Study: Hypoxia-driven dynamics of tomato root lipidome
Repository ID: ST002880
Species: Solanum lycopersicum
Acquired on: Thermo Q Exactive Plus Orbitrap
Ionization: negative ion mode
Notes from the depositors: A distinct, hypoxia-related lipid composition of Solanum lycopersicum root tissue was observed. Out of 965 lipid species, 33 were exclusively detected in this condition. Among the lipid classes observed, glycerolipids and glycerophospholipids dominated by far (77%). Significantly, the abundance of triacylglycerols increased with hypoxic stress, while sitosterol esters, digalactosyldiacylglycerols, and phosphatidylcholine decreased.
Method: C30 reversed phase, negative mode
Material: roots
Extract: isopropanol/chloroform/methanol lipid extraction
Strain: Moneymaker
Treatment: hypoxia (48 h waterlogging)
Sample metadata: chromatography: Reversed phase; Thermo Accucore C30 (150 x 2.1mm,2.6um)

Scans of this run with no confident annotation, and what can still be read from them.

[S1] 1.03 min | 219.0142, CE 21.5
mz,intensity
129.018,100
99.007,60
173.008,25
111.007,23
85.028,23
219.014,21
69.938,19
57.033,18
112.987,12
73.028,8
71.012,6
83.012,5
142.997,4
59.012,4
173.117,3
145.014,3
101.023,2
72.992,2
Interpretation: Tentative composition C7H7O8-. Another ion of the same compound would help confirm this.

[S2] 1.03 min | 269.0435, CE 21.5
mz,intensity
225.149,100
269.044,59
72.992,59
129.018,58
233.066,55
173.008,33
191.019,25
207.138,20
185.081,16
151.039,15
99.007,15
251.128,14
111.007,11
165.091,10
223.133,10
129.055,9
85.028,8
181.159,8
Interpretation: Tentative composition C9H14ClO7-.

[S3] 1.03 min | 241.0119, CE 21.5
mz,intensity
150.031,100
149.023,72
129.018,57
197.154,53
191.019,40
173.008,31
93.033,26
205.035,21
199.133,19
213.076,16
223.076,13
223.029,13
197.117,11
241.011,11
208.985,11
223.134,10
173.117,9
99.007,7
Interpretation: Tentative composition C7H10ClO7-. Another ion of the same compound would help confirm this. The spectrum may be mixed.

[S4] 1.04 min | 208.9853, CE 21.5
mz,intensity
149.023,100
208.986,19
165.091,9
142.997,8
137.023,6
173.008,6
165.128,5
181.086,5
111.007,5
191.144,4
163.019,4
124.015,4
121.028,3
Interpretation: Tentative composition C6H6ClO6-. This scan alone may not settle the call.

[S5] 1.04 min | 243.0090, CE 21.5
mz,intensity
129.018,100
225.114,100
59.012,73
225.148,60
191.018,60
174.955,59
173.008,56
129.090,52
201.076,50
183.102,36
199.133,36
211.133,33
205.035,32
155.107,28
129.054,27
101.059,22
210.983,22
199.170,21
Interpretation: No formula scored well. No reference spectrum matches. The spectrum may be mixed.

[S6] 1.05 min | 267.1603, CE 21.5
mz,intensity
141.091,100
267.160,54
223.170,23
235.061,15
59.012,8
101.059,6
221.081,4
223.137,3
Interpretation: Tentative composition C15H23O4-. Another ion of the same compound would help confirm this.

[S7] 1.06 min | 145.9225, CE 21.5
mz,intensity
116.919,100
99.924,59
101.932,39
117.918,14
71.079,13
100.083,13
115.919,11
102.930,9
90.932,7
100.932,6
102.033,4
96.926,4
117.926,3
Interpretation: Likely inorganic or metal-containing ion.

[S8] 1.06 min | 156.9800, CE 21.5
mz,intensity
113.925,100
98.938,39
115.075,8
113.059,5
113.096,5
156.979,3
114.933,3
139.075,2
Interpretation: Likely inorganic or metal-containing ion.

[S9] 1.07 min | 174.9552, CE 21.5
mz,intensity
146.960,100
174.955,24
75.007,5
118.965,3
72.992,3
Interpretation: Reads as calcium adduct ion (CaC3H3O6-).

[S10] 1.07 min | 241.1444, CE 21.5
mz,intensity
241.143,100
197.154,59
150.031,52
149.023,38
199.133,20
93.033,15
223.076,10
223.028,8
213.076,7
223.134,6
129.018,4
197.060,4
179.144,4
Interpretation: Tentative composition C13H21O4-. The spectrum may be mixed.

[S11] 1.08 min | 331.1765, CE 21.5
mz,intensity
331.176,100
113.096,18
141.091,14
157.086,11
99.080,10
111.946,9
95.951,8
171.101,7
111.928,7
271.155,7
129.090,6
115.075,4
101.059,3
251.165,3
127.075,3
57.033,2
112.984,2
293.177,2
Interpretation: Tentative composition C16H27O7-. Another ion of the same compound would help confirm this.

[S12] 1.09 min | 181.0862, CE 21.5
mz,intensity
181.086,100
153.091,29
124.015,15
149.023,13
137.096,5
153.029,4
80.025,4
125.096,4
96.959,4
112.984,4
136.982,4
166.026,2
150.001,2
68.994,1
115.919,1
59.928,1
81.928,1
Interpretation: Losses from the precursor: CO to 153.091, CO2 to 137.096. No formula scored well. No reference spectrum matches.

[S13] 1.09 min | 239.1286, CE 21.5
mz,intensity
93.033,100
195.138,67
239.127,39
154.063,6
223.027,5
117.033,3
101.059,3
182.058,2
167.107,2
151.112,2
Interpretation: Tentative composition C13H19O4-. This scan alone may not settle the call. The spectrum may be mixed.

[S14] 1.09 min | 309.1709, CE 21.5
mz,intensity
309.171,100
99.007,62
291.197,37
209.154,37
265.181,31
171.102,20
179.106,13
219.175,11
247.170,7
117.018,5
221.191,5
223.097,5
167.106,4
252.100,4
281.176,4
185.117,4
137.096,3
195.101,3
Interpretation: Likely formula C17H26O5 ([M-H]-, ion C17H25O5-).

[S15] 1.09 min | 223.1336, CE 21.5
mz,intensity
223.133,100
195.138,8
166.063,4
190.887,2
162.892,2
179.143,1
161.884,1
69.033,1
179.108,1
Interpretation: Likely formula C13H20O3 ([M-H]-, ion C13H19O3-). This scan alone may not settle the call.
Fragment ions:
  166.063 C9H10O3-•
  179.108 C11H15O2- (loss of C2H4O)
  179.143 C12H19O- (loss of CO2)
  195.138 C12H19O2- (loss of CO)
  223.133 C13H19O3- (precursor)

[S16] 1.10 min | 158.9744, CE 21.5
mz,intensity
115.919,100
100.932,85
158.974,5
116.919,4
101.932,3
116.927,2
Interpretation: Likely inorganic or metal-containing ion.

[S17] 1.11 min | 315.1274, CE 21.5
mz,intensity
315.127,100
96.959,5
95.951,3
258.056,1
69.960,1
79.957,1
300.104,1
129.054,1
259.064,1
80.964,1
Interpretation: Tentative composition C15H23O5S-. This scan alone may not settle the call.

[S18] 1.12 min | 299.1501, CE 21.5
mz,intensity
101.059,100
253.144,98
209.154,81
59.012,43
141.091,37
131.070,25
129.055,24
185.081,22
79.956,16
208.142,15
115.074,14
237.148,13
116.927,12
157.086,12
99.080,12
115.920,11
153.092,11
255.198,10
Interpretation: The ion is C15H23O6-.
Fragment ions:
  129.055 C6H9O3-
  141.091 C8H13O2-
  153.092 C9H13O2-
  157.086 C8H13O3-
  185.081 C9H13O4-
  209.154 C13H21O2- (loss of C2H2O4)
  253.144 C14H21O4- (loss of CH2O2)

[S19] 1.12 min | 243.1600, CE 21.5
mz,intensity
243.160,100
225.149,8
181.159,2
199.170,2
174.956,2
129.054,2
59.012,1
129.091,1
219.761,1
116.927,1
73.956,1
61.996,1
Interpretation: Likely formula C13H24O4 ([M-H]-, ion C13H23O4-).

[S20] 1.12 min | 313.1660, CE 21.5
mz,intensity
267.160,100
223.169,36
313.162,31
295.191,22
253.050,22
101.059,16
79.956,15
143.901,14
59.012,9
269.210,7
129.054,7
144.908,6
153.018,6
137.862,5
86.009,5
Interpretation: Tentative composition C16H25O6-.
Fragment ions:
  153.018 C7H5O4-
  223.169 C14H23O2- (loss of C2H2O4)
  267.160 C15H23O4- (loss of CH2O2)
  313.162 C16H25O6- (precursor)

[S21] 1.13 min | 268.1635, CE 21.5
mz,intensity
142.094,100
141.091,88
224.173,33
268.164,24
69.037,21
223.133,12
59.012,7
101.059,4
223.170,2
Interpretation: The ion is C15H23O4-. What was isolated is the M+1 isotope of that ion.

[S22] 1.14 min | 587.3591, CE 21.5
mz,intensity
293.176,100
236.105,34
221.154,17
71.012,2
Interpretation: Tentative composition C34H51O8-.
Fragment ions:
  221.154 C14H21O2-
  236.105 C13H16O4-•
  293.176 C17H25O4-

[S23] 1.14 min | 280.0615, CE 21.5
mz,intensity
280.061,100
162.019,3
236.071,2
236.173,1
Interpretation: Likely formula C16H11NO4 ([M-H]-, ion C16H10NO4-).
Fragment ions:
  236.071 C15H10NO2- (loss of CO2)
  280.061 C16H10NO4- (precursor)
Structure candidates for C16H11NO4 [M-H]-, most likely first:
  3-[(Benzofuran-2-carbonyl)-amino]-benzoic acid, O=C(O)c1cccc(NC(=O)c2cc3ccccc3o2)c1: 42%
  4-(1-benzofuran-2-carbonylamino)benzoic acid, O=C(O)c1ccc(NC(=O)c2cc3ccccc3o2)cc1: 15%
  2-benzyl-1,3-dioxoisoindole-5-carboxylic acid, O=C(O)c1ccc2c(c1)C(=O)N(Cc1ccccc1)C2=O: 5%
  other: 38%

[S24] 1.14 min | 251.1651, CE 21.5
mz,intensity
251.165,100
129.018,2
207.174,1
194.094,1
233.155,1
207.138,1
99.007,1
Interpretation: The ion is C15H23O3-.

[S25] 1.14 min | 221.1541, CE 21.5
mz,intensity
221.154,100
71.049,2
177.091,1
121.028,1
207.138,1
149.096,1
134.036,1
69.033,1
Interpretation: Tentative composition C14H21O2-. This scan alone may not settle the call. The spectrum may be mixed.
